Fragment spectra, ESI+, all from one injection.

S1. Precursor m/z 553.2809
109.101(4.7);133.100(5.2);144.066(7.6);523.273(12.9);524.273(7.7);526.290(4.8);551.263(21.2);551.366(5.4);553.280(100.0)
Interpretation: Low-mass fragments fit 144.066 C6H10NO3+, 109.101 C8H13+. Eluted at 7.4 min.

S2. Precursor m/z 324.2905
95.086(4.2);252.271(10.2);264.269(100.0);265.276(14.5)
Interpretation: Likely the lipid Cer 20:1;O2 (C20H39NO3, [M+H-H2O]+). Eluted at 7.6 min.
Fragment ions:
264.269 C18H34N+
95.086 C7H11+

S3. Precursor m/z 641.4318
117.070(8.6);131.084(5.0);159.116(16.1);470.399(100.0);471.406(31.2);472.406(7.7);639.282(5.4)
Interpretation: Low-mass fragments fit 159.116 C12H15+, 117.070 C9H9+. Eluted at 8.0 min.

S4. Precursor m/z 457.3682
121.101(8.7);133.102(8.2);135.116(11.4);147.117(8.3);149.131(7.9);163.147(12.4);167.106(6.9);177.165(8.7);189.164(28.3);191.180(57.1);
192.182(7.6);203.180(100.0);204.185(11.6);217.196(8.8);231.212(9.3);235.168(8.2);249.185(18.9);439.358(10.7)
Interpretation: [M+H]+ of C30H48O3; a weak lead is Oleanolic acid, CC1(C)CCC2(C(=O)O)CCC3(C)C(=CCC4C5(C)CCC(O)C(C)(C)C5CCC43C)C2C1 or something close to it. Likely class: Prenol lipids. Eluted at 8.1 min.
Fragment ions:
439.358 C30H47O2+
249.185 C16H25O2+
231.212 C17H27+
217.196 C16H25+
203.180 C15H23+
191.180 C14H23+
189.164 C14H21+
177.165 C13H21+
167.106 C10H15O2+
147.117 C11H15+
133.102 C10H13+
121.101 C9H13+
Ranked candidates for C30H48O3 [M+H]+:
Oleanolic acid, CC1(C)CCC2(C(=O)O)CCC3(C)C(=CCC4C5(C)CCC(O)C(C)(C)C5CCC43C)C2C1 (21%)
Ursolic acid, CC1CCC2(C(=O)O)CCC3(C)C(=CCC4C5(C)CCC(O)C(C)(C)C5CCC43C)C2C1C (12%)
Katonic acid, CC1(C(=O)O)CCC2(C)CCC3(C)C(=CCC4C5(C)CCC(O)C(C)(C)C5CCC43C)C2C1 (7%)
Ursolic acid (Malol), CC1CC(C(=O)O)C2CCC3(C)C(=CCC4C5(C)CCC(O)C(C)(C)C5CCC43C)C2C1C (5%)
Oleanolic Acid (Caryophyllin), CC1(C)CC(C(=O)O)C2CCC3(C)C(=CCC4C5(C)CCC(O)C(C)(C)C5CCC43C)C2C1 (5%)
none of these (50%)

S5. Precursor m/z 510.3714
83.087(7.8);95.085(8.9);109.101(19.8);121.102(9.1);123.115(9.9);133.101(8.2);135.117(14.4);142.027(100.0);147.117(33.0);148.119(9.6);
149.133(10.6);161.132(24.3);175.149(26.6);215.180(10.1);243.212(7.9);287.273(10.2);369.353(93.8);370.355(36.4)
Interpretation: [M+H]+ of C29H52NO4P; best candidate, uncertain: CC(C)CCCC(C)C1CCC2C3CC=C4CC(OP(=O)(O)OCCN)CCC4(C)C3CCC12C. Likely class: Steroids and steroid derivatives. Eluted at 8.2 min.
Fragment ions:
369.353 C27H45+
287.273 C21H35+
243.212 C18H27+
215.180 C16H23+
175.149 C13H19+
161.132 C12H17+
149.133 C11H17+
147.117 C11H15+
142.027 C2H9NO4P+
135.117 C10H15+
133.101 C10H13+
121.102 C9H13+
109.101 C8H13+
95.085 C7H11+
Ranked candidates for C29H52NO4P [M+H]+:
CC(C)CCCC(C)C1CCC2C3CC=C4CC(OP(=O)(O)OCCN)CCC4(C)C3CCC12C (57%)
CC(C)CCCC(C)C1CCC2C3CC=C4CC(NCCOP(=O)(O)O)CCC4(C)C3CCC12C (in silico) (4%)
none of these (39%)

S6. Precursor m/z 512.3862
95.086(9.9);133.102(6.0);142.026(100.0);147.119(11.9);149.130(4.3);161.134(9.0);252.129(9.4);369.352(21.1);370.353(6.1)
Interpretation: Likely formula C29H54NO4P ([M+H]+, ion C29H55NO4P+). Likely class: Steroids and steroid derivatives. Eluted at 8.4 min.
Fragment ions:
369.352 C27H45+
142.026 C2H9NO4P+
133.102 C10H13+
95.086 C7H11+
Ranked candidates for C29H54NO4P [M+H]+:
CC(C)CCCC(C)C1CCC2C3CCC4CC(OP(=O)(O)OCCN)CCC4(C)C3CCC12C (in silico) (16%)
none of these (84%)

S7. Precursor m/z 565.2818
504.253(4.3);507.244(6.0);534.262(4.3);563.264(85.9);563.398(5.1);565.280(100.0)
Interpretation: Formula candidates: C33H41O8+, score 0.25; C28H46NaO8S+, score 0.12. Eluted at 8.5 min.

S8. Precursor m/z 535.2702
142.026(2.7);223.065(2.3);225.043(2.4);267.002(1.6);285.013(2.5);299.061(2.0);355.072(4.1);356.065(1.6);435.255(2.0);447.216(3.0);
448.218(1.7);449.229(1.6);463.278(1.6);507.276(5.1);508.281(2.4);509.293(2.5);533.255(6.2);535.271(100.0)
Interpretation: Likely siloxane background ion. This scan alone may not settle the call. Eluted at 8.9 min.

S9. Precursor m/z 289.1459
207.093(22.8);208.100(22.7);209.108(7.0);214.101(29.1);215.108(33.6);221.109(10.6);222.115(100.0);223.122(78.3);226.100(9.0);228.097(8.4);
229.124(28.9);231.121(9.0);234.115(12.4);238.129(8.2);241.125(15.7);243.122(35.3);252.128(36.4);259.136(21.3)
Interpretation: Precursor loses CH2O to 259.136, C2H4O2 to 229.124. Eluted at 8.9 min.

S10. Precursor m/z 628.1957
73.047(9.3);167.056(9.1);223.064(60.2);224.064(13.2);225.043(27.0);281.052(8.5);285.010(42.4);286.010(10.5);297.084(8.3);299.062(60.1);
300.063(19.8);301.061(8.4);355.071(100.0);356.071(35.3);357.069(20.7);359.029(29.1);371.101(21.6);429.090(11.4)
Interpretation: Likely siloxane background ion. Eluted at 9.4 min.

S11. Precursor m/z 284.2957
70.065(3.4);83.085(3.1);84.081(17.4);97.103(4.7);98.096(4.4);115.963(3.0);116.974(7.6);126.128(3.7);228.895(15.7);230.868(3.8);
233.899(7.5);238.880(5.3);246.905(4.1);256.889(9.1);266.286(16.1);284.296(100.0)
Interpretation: Likely formula C18H37NO ([M+H]+, ion C18H38NO+). Eluted at 9.6 min.

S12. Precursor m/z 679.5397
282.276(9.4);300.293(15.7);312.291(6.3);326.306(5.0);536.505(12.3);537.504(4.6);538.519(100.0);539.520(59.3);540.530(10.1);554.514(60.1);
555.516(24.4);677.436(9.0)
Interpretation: Tentatively the lipid PE-Cer 34:0;O3 (C36H75N2O7P, [M+H]+). Eluted at 9.7 min.
Fragment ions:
554.514 C34H68NO4+
538.519 C34H68NO3+
536.505 C34H66NO3+
326.306 C20H40NO2+
312.291 C19H38NO2+

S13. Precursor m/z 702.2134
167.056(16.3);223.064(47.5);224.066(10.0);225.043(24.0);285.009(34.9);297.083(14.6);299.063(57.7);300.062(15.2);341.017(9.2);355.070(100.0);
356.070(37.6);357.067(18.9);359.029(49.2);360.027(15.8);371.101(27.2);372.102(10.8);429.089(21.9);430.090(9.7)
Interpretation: Likely siloxane background ion. Eluted at 9.8 min.

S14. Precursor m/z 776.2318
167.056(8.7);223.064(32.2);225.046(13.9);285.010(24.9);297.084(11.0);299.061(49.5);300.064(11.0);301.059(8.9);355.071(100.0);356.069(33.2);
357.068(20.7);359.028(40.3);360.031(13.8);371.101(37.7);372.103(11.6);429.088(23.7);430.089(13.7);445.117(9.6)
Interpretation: Likely siloxane background ion. Eluted at 10.3 min.

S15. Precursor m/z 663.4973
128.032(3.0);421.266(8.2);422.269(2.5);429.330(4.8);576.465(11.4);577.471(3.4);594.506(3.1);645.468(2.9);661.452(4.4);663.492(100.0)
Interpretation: [M+Na]+ of C36H68N2O7; a weak lead is Topostin D (D640), CCCCCCCCCCCCCC(CC(=O)NCC(=O)NC(CO)C(=O)O)OC(=O)CCCCCCCCCCCC(C)C or something close to it. Eluted at 10.4 min.
Fragment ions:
663.492 C36H68N2NaO7+ precursor
576.465 C35H62NO5+
429.330 C21H46N2NaO5+
421.266 C21H38N2NaO5+
128.032 C3H7NNaO3+
Ranked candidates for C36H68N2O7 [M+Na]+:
CC(C)CCCCCCCCCCCC(=O)OC(CCCCCCCCCCC(C)C)CC(=O)NCC(=O)NC(CO)C(=O)O (30%)
NAGlySer 15:0/16:0, CCCCCCCCCCCCCCC(=O)OC(CCCCCCCC)CCCCCCC(=O)NCC(=O)NC(CO)C(=O)O (15%)
Topostin D (D640), CCCCCCCCCCCCCC(CC(=O)NCC(=O)NC(CO)C(=O)O)OC(=O)CCCCCCCCCCCC(C)C (12%)
none of these (43%)

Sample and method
Source: Rattus norvegicus
Mass spectrometer: impact
Material: cecal content
Method: C18 reversed-phase UHPLC, positive mode, Bruker maXis Impact
Keywords: GNPS, Metabolomics
Accession: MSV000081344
